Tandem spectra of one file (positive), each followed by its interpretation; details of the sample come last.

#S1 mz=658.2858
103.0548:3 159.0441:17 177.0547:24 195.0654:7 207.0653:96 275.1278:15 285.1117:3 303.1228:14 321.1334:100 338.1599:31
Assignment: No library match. Formula: undetermined. Observed at 3.3 min.

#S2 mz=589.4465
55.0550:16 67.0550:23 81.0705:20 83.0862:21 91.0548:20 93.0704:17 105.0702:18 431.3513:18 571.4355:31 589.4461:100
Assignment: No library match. Formula: undetermined. By mass alone: 105.0702 C8H9+, 93.0704 C7H9+, 91.0548 C7H7+, 83.0862 C6H11+, 81.0705 C6H9+. Possible markers: 91.0548 (benzyl or tropylium). Observed at 3.7 min.

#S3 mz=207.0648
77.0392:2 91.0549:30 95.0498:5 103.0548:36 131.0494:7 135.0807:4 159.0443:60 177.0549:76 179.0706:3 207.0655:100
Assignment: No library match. Formula: undetermined. By mass alone: 135.0807 C9H11O+, 103.0548 C8H7+, 95.0498 C6H7O+. Observed at 3.4 min.

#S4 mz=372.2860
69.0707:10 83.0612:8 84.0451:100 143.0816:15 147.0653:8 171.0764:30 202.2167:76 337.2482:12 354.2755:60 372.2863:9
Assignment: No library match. Formula: undetermined. By mass alone: 171.0764 C7H11N2O3+, 147.0653 C6H11O4+, 143.0816 C6H11N2O2+. Observed at 3.7 min.

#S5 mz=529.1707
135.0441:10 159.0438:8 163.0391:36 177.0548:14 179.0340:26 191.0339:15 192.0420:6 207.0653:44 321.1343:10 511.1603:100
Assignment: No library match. Formula: undetermined. Observed at 3.3 min.

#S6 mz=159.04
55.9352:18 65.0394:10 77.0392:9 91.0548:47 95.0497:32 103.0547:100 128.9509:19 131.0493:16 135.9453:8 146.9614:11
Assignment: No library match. Formula: undetermined. Observed at 3.4 min.

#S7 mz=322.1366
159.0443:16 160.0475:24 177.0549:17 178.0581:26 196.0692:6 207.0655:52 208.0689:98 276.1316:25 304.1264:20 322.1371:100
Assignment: Ion formula C17H21O6+; adduct and structure open. What was isolated is the M+1 isotope of that ion. Observed at 3.5 min.

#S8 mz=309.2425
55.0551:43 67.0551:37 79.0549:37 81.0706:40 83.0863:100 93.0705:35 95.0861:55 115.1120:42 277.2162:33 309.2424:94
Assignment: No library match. Formula: undetermined. By mass alone: 115.1120 C7H15O+, 95.0861 C7H11+, 93.0705 C7H9+. Observed at 3.7 min.

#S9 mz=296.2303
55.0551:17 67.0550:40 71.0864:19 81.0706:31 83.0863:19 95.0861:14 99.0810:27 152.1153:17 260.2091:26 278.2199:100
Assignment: Ion formula C18H31O3+; adduct and structure open. What was isolated is the M+1 isotope of that ion. Observed at 3.7 min.

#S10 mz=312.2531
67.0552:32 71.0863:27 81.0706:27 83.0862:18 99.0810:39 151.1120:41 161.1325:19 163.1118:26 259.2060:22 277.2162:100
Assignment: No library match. Formula: undetermined. By mass alone: 151.1120 C10H15O+, 99.0810 C6H11O+. Observed at 3.7 min.

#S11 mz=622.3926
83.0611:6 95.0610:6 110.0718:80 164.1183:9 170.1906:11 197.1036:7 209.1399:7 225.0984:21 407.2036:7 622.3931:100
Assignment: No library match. Formula: undetermined. By mass alone: 170.1906 C11H24N+, 164.1183 C9H14N3+, 110.0718 C5H8N3+, 95.0610 C5H7N2+. Possible markers: 110.0718 (histidine immonium). Observed at 3.5 min.

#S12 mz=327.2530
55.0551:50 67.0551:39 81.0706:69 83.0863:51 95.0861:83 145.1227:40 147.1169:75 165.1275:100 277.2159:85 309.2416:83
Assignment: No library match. Formula: undetermined. By mass alone: 165.1275 C11H17O+, 145.1227 C8H17O2+, 95.0861 C7H11+. Observed at 3.7 min.

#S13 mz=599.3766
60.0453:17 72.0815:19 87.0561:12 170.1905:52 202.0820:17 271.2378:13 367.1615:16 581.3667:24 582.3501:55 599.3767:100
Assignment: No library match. Formula: undetermined. By mass alone: 170.1905 C11H24N+. Observed at 3.8 min.

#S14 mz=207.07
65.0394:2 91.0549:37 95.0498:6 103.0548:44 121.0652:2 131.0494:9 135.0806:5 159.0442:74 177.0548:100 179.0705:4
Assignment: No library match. Formula: undetermined. By mass alone: 103.0548 C8H7+, 91.0549 C7H7+. Possible markers: 91.0549 (benzyl or tropylium). Observed at 3.5 min.

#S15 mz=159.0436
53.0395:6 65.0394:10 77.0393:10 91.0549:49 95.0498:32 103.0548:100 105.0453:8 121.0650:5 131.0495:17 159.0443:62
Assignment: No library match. Formula: undetermined. By mass alone: 105.0453 C6H5N2+, 103.0548 C8H7+, 95.0498 C6H7O+. Observed at 3.4 min.

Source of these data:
Organism or sample type: Penicillium brevicompactum
MS platform: Q Exactive Plus
Preparation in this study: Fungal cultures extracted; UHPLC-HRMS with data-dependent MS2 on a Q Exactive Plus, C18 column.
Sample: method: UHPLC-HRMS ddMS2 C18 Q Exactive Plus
Title: environmental fungi dataset 01
Tags: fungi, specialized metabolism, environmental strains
